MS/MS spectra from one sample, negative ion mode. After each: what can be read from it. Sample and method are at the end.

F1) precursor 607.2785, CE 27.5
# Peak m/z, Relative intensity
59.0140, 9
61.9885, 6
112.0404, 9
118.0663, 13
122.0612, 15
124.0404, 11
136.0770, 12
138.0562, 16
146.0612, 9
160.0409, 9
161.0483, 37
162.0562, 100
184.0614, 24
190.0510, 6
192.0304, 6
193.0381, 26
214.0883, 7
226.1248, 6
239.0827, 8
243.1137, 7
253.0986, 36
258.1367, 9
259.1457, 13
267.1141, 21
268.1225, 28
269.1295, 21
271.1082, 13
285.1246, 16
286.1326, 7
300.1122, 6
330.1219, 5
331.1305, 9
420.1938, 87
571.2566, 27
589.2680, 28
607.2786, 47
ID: Precursor loses H2O to 589.2680, 2 H2O to 571.2566. By mass alone: 138.0562 C7H8NO2-, 136.0770 C8H10NO-, 124.0404 C6H6NO2-, 122.0612 C7H8NO-, 118.0663 C8H8N-, 112.0404 C5H6NO2-, 59.0140 C2H3O2-. Candidate ion formulas, none certain: C30H44N2O9P- (100% of fragment height). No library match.

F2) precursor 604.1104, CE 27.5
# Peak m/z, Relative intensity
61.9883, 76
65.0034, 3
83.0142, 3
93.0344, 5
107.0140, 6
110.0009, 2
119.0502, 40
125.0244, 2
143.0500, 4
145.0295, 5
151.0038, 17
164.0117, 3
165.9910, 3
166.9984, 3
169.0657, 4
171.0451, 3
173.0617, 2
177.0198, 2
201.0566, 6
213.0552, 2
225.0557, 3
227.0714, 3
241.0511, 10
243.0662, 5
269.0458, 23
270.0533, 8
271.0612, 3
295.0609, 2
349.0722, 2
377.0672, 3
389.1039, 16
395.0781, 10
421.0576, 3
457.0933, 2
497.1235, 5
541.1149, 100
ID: Candidate ion formulas, none certain: C30H22NO13- (100% of fragment height). Assuming C30H22NO13-: fragment formulas: 497.1235 C29H21O8-, 395.0781 C21H15O8-, 389.1039 C23H17O6-, 269.0458 C15H9O5-, 243.0662 C14H11O4-, 241.0511 C14H9O4-, 201.0566 C12H9O3-, 145.0295 C9H5O2-, 119.0502 C8H7O-, 93.0344 C6H5O-. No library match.

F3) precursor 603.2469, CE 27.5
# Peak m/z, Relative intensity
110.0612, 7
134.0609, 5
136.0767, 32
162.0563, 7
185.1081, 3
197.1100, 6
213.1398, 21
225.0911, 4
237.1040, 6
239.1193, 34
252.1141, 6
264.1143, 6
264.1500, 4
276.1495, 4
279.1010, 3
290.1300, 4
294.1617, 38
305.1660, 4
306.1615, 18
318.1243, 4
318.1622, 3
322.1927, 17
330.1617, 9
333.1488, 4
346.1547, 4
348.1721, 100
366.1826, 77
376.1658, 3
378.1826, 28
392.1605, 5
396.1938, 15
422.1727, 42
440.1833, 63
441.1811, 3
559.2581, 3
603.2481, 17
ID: By mass alone: 136.0767 C8H10NO-, 110.0612 C6H8NO-. No formula scored well. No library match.

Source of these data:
Species named by the depositors: Cycas revoluta
Instrument: Q Exactive
Project: Reference metabolome of Cycas revoluta, several tissues, redundant spectra removed
